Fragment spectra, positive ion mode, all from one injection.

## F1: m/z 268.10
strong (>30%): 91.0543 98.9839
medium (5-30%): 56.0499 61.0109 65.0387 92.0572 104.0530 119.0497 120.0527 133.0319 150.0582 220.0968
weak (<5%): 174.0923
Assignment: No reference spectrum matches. Formula: undetermined. By mass alone: 91.0543 C7H7+, 65.0387 C5H5+, 56.0499 C3H6N+. Often a marker: 91.0543 (benzyl or tropylium); isomers are possible. tR 3.9 min.

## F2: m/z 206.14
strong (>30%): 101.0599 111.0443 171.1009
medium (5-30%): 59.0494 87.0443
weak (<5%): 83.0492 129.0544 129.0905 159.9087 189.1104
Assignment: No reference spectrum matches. Formula: undetermined. By mass alone: 101.0599 C5H9O2+, 87.0443 C4H7O2+, 59.0494 C3H7O+. tR 3.9 min.

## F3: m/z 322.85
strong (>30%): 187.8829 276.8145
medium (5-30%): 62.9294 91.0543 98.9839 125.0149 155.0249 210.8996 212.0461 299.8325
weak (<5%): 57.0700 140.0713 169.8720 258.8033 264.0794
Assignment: Likely inorganic or metal-containing ion. tR 3.9 min.

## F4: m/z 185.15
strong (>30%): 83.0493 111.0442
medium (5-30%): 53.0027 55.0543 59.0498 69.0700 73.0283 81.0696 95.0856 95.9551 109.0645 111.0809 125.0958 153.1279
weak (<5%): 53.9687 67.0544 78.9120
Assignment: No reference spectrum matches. Formula: undetermined. By mass alone: 125.0958 C8H13O+. tR 3.9 min.

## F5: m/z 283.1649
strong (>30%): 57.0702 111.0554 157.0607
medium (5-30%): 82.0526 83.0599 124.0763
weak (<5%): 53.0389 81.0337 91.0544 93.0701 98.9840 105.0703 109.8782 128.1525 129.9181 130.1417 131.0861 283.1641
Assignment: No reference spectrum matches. Formula: undetermined. By mass alone: 157.0607 C6H9N2O3+, 111.0554 C5H7N2O+, 83.0599 C4H7N2+, 57.0702 C4H9+. tR 3.9 min.

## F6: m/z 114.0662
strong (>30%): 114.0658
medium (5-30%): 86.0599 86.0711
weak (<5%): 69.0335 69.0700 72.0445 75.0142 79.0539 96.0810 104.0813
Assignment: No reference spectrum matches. Formula: undetermined. By mass alone: 86.0711 C3H8N3+, 86.0599 C4H8NO+, 72.0445 C3H6NO+, 69.0700 C5H9+, 69.0335 C4H5O+. tR 3.9 min.

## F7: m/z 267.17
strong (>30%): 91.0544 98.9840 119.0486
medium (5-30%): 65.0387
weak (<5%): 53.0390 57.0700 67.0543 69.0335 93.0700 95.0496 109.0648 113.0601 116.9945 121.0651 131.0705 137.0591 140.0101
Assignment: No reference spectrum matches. Formula: undetermined. By mass alone: 91.0544 C7H7+, 65.0387 C5H5+. Often a marker: 91.0544 (benzyl or tropylium); isomers are possible. tR 3.9 min.

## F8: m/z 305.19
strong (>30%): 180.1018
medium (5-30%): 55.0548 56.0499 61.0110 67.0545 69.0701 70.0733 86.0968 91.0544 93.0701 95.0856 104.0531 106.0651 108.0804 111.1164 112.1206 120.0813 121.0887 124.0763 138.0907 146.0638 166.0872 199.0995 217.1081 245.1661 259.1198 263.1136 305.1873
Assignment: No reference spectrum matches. Formula: undetermined. By mass alone: 111.1164 C8H15+, 95.0856 C7H11+, 93.0701 C7H9+, 91.0544 C7H7+, 86.0968 C5H12N+, 69.0701 C5H9+, 67.0545 C5H7+, 56.0499 C3H6N+. tR 4.0 min.

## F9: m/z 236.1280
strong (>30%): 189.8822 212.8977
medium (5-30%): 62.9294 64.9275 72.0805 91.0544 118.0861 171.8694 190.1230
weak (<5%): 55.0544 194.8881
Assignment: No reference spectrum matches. Formula: undetermined. By mass alone: 118.0861 C5H12NO2+, 91.0544 C7H7+, 72.0805 C4H10N+. Often a marker: 91.0544 (benzyl or tropylium); isomers are possible. tR 4.0 min.

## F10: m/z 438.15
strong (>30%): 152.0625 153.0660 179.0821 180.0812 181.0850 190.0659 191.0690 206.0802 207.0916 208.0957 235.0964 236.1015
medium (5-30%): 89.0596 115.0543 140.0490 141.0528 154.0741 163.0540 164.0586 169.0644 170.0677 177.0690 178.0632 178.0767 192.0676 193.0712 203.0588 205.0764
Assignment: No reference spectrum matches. Formula: undetermined. By mass alone: 153.0660 C7H9N2O2+, 115.0543 C9H7+, 89.0596 C4H9O2+. tR 4.0 min.

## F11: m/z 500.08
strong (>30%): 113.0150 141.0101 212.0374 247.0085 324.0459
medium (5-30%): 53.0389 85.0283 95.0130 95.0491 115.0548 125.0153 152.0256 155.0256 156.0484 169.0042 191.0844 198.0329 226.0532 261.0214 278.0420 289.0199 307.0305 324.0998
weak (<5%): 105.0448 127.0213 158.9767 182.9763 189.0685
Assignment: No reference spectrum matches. Formula: undetermined. By mass alone: 95.0491 C6H7O+, 95.0130 C5H3O2+, 85.0283 C4H5O2+, 53.0389 C4H5+. tR 4.0 min.

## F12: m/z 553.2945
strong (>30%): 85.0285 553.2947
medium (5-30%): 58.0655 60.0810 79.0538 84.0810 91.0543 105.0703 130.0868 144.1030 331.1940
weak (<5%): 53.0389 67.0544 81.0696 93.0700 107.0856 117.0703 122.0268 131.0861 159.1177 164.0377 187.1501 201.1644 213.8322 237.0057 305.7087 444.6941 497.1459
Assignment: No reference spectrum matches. Formula: undetermined. By mass alone: 105.0703 C8H9+, 91.0543 C7H7+, 85.0285 C4H5O2+, 84.0810 C5H10N+, 79.0538 C6H7+, 60.0810 C3H10N+, 58.0655 C3H8N+. Often a marker: 91.0543 (benzyl or tropylium), 85.0285 (the acylcarnitine marker); isomers are possible. tR 4.0 min.

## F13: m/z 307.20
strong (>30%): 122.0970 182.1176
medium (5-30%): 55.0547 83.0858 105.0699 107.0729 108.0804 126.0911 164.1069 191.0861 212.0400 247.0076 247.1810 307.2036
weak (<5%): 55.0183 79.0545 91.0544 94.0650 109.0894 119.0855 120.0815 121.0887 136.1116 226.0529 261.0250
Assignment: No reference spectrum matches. Formula: undetermined. By mass alone: 164.1069 C10H14NO+, 126.0911 C7H12NO+, 108.0804 C7H10N+, 105.0699 C8H9+, 83.0858 C6H11+. tR 4.0 min.

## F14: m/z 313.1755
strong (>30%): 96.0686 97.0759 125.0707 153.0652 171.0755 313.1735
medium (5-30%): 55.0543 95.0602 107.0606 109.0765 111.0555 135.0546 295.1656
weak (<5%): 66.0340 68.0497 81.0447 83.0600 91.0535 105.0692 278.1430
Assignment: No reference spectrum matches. Formula: undetermined. By mass alone: 125.0707 C6H9N2O+, 111.0555 C5H7N2O+, 109.0765 C6H9N2+, 107.0606 C6H7N2+, 97.0759 C5H9N2+, 95.0602 C5H7N2+, 55.0543 C4H7+. tR 4.0 min.

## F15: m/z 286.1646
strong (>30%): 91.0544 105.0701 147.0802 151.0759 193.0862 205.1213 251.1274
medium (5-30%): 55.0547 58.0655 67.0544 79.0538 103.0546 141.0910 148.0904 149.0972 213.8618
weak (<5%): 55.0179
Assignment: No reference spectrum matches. Formula: undetermined. By mass alone: 151.0759 C9H11O2+, 141.0910 C8H13O2+, 105.0701 C8H9+, 103.0546 C8H7+, 91.0544 C7H7+, 79.0538 C6H7+, 67.0544 C5H7+, 58.0655 C3H8N+, 55.0547 C4H7+. Often a marker: 91.0544 (benzyl or tropylium); isomers are possible. tR 4.0 min.

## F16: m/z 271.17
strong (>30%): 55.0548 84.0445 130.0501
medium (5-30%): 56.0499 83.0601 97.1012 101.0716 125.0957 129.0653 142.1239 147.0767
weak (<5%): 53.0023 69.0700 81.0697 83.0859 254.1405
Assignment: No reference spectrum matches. Formula: undetermined. By mass alone: 125.0957 C8H13O+, 97.1012 C7H13+, 83.0601 C4H7N2+, 56.0499 C3H6N+. tR 4.0 min.

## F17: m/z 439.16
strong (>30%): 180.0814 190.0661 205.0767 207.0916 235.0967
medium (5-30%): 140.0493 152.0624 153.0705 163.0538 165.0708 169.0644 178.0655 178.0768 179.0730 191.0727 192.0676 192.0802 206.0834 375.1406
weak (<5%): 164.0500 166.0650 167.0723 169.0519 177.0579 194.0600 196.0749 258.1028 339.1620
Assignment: Likely calcium adduct ion: CaC15H31N2O10+. tR 4.0 min.

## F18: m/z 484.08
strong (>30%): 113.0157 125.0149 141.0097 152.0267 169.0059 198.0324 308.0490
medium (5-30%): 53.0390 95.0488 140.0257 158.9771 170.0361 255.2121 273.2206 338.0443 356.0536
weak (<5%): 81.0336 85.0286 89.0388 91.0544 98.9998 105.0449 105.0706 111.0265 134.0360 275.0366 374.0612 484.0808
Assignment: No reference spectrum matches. Formula: undetermined. By mass alone: 95.0488 C6H7O+, 53.0390 C4H5+. tR 4.1 min.

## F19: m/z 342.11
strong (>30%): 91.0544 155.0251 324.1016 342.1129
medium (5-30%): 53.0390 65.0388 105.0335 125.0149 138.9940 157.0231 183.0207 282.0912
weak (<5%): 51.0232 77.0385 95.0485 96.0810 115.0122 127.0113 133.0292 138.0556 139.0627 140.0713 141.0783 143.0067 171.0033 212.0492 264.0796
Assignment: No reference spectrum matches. Formula: undetermined. By mass alone: 91.0544 C7H7+, 65.0388 C5H5+, 53.0390 C4H5+. Often a marker: 91.0544 (benzyl or tropylium); isomers are possible. tR 4.1 min.

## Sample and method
Source: Homo sapiens
Instrument: Q Exactive
Preparation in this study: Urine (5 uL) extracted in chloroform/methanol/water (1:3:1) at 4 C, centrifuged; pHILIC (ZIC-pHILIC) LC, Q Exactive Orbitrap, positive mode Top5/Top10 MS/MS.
Extract: chloroform/methanol/water (1:3:1)
Clinical group: resistant hypertension patients
Material: urine
Method: pHILIC, Q Exactive, positive mode MS/MS
Smoking: ExSmoker
Title: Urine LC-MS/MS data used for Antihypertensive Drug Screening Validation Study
